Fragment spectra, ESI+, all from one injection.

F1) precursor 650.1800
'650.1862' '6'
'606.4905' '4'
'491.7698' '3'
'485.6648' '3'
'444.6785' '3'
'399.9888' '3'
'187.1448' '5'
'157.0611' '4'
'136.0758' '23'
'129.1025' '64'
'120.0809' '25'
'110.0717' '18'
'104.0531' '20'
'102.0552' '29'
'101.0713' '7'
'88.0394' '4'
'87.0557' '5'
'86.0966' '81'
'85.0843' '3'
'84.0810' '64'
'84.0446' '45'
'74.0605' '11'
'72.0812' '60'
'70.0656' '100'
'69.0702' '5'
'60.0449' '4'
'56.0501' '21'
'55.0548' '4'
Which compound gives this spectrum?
Small ions: 136.0758 C8H10NO+, 129.1025 C6H13N2O+, 120.0809 C8H10N+, 110.0717 C5H8N3+, 102.0552 C4H8NO2+, 101.0713 C4H9N2O+, 87.0557 C3H7N2O+, 86.0966 C5H12N+, 84.0810 C5H10N+, 84.0446 C4H6NO+, 74.0605 C3H8NO+, 72.0812 C4H10N+, 70.0656 C4H8N+, 56.0501 C3H6N+. Possible markers: 136.0758 (tyrosine immonium), 120.0809 (phenylalanine immonium), 110.0717 (histidine immonium). Tentative formulas, best first: C23H32N5O17+ (score 0.14, explains 93%). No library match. Elutes at 234 s.

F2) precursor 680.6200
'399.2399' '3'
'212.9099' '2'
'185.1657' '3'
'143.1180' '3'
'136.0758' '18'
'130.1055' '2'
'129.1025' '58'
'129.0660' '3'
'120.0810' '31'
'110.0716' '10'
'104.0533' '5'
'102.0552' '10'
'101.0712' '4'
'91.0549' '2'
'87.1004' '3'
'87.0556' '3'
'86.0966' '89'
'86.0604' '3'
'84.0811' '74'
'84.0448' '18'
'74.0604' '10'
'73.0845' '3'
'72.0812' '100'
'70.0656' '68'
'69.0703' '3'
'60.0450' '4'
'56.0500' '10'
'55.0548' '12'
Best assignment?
Small ions: 136.0758 C8H10NO+, 129.1025 C6H13N2O+, 120.0810 C8H10N+, 110.0716 C5H8N3+, 102.0552 C4H8NO2+, 86.0966 C5H12N+, 84.0811 C5H10N+, 84.0448 C4H6NO+, 74.0604 C3H8NO+, 72.0812 C4H10N+, 70.0656 C4H8N+, 56.0500 C3H6N+, 55.0548 C4H7+. Possible markers: 136.0758 (tyrosine immonium), 120.0810 (phenylalanine immonium), 86.0966 (leucine or isoleucine immonium). Formula: undetermined. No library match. Elutes at 239 s.

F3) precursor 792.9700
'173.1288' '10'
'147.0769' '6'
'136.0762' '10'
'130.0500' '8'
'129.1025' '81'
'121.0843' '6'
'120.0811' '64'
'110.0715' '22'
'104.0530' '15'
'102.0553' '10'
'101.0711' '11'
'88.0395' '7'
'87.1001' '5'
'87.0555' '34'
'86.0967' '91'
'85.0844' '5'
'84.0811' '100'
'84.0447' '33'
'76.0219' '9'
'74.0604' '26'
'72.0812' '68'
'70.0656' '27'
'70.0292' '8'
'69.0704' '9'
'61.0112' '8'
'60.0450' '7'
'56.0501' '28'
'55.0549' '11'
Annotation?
Small ions: 173.1288 C8H17N2O2+, 147.0769 C5H11N2O3+, 136.0762 C8H10NO+, 130.0500 C5H8NO3+, 129.1025 C6H13N2O+, 120.0811 C8H10N+, 110.0715 C5H8N3+, 102.0553 C4H8NO2+, 101.0711 C4H9N2O+, 88.0395 C3H6NO2+, 87.0555 C3H7N2O+, 86.0967 C5H12N+, 84.0811 C5H10N+, 84.0447 C4H6NO+, 74.0604 C3H8NO+, 72.0812 C4H10N+, 70.0656 C4H8N+, 70.0292 C3H4NO+, 69.0704 C5H9+, 60.0450 C2H6NO+, 56.0501 C3H6N+, 55.0549 C4H7+. Possible markers: 120.0811 (phenylalanine immonium), 110.0715 (histidine immonium), 86.0967 (leucine or isoleucine immonium). Formula: undetermined. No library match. Elutes at 243 s.

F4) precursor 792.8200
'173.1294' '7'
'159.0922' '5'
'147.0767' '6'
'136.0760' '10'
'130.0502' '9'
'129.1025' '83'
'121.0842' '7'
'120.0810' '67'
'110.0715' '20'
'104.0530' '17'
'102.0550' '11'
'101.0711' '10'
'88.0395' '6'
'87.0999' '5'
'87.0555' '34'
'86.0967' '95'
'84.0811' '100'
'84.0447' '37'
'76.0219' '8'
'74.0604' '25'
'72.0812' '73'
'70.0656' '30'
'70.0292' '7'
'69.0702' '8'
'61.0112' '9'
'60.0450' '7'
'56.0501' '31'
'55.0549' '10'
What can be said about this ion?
Small ions: 173.1294 C8H17N2O2+, 147.0767 C5H11N2O3+, 136.0760 C8H10NO+, 130.0502 C5H8NO3+, 129.1025 C6H13N2O+, 120.0810 C8H10N+, 110.0715 C5H8N3+, 102.0550 C4H8NO2+, 101.0711 C4H9N2O+, 88.0395 C3H6NO2+, 87.0555 C3H7N2O+, 86.0967 C5H12N+, 84.0811 C5H10N+, 84.0447 C4H6NO+, 74.0604 C3H8NO+, 72.0812 C4H10N+, 70.0656 C4H8N+, 70.0292 C3H4NO+, 69.0702 C5H9+, 60.0450 C2H6NO+, 56.0501 C3H6N+, 55.0549 C4H7+. Possible markers: 120.0810 (phenylalanine immonium), 110.0715 (histidine immonium), 86.0967 (leucine or isoleucine immonium). Formula: undetermined. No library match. Elutes at 248 s.

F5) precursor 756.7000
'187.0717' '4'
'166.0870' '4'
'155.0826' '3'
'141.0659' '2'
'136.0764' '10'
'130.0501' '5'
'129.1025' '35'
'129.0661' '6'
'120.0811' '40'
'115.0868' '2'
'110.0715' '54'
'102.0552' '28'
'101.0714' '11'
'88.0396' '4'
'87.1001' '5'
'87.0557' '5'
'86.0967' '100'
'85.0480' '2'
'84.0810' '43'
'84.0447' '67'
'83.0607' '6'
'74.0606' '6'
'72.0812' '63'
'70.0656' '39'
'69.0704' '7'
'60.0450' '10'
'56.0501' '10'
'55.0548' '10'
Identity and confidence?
Small ions: 136.0764 C8H10NO+, 130.0501 C5H8NO3+, 129.1025 C6H13N2O+, 129.0661 C5H9N2O2+, 120.0811 C8H10N+, 110.0715 C5H8N3+, 102.0552 C4H8NO2+, 101.0714 C4H9N2O+, 87.0557 C3H7N2O+, 86.0967 C5H12N+, 84.0810 C5H10N+, 84.0447 C4H6NO+, 83.0607 C4H7N2+, 74.0606 C3H8NO+, 72.0812 C4H10N+, 70.0656 C4H8N+, 69.0704 C5H9+, 60.0450 C2H6NO+, 56.0501 C3H6N+, 55.0548 C4H7+. Possible markers: 120.0811 (phenylalanine immonium), 110.0715 (histidine immonium), 86.0967 (leucine or isoleucine immonium). Tentative formulas, best first: C48H90N3O3+ (score 0.18, explains 100%). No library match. Elutes at 249 s.

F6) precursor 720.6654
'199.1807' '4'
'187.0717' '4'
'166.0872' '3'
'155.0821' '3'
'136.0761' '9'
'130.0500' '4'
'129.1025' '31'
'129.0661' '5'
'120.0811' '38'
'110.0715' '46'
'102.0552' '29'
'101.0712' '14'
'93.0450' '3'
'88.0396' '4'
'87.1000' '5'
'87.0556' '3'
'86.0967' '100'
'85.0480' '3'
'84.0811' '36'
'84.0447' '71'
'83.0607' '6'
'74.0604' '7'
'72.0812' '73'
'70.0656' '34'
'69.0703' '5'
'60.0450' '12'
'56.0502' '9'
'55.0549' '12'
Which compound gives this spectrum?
Small ions: 136.0761 C8H10NO+, 129.1025 C6H13N2O+, 129.0661 C5H9N2O2+, 120.0811 C8H10N+, 110.0715 C5H8N3+, 102.0552 C4H8NO2+, 101.0712 C4H9N2O+, 86.0967 C5H12N+, 84.0811 C5H10N+, 84.0447 C4H6NO+, 83.0607 C4H7N2+, 74.0604 C3H8NO+, 72.0812 C4H10N+, 70.0656 C4H8N+, 69.0703 C5H9+, 60.0450 C2H6NO+, 56.0502 C3H6N+, 55.0549 C4H7+. Possible markers: 120.0811 (phenylalanine immonium), 110.0715 (histidine immonium), 86.0967 (leucine or isoleucine immonium). Tentative formulas, best first: C44H86N3O4+ (score 0.10, explains 98%). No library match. Elutes at 255 s.

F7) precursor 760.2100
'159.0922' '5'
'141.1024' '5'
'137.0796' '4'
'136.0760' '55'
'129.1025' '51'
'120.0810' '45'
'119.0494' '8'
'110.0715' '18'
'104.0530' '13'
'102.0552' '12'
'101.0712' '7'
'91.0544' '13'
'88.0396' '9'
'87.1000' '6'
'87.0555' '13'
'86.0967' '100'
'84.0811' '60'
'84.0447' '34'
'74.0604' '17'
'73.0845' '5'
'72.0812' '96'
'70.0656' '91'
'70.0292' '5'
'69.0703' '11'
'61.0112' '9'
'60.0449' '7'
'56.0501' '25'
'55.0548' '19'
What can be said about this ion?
Small ions: 159.0922 C10H11N2+, 141.1024 C7H13N2O+, 136.0760 C8H10NO+, 129.1025 C6H13N2O+, 120.0810 C8H10N+, 110.0715 C5H8N3+, 102.0552 C4H8NO2+, 101.0712 C4H9N2O+, 91.0544 C7H7+, 88.0396 C3H6NO2+, 87.0555 C3H7N2O+, 86.0967 C5H12N+, 84.0811 C5H10N+, 84.0447 C4H6NO+, 74.0604 C3H8NO+, 72.0812 C4H10N+, 70.0656 C4H8N+, 69.0703 C5H9+, 60.0449 C2H6NO+, 56.0501 C3H6N+, 55.0548 C4H7+. Possible markers: 136.0760 (tyrosine immonium), 120.0810 (phenylalanine immonium), 110.0715 (histidine immonium). Formula: undetermined. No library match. Elutes at 270 s.

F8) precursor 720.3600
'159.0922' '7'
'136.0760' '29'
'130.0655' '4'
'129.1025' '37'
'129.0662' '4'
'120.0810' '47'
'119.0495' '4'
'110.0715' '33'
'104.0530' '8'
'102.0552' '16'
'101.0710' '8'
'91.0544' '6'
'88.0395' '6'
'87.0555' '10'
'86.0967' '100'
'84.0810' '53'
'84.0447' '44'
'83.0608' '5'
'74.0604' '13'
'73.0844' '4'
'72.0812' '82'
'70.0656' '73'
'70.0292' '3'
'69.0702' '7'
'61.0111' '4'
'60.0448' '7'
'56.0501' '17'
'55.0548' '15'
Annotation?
Small ions: 159.0922 C10H11N2+, 136.0760 C8H10NO+, 129.1025 C6H13N2O+, 120.0810 C8H10N+, 110.0715 C5H8N3+, 102.0552 C4H8NO2+, 101.0710 C4H9N2O+, 91.0544 C7H7+, 88.0395 C3H6NO2+, 87.0555 C3H7N2O+, 86.0967 C5H12N+, 84.0810 C5H10N+, 84.0447 C4H6NO+, 83.0608 C4H7N2+, 74.0604 C3H8NO+, 72.0812 C4H10N+, 70.0656 C4H8N+, 69.0702 C5H9+, 60.0448 C2H6NO+, 56.0501 C3H6N+, 55.0548 C4H7+. Possible markers: 136.0760 (tyrosine immonium), 120.0810 (phenylalanine immonium), 110.0715 (histidine immonium). Formula: undetermined. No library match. Elutes at 276 s.

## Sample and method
Source: Mus musculus
Instrument: Q Exactive
Run details: material: esophagus; extract: methanol-water (1:1); method: reverse phase C18, positive ESI, Q Exactive
Project: ABX 3D Mouse Plates 1-16
Accession: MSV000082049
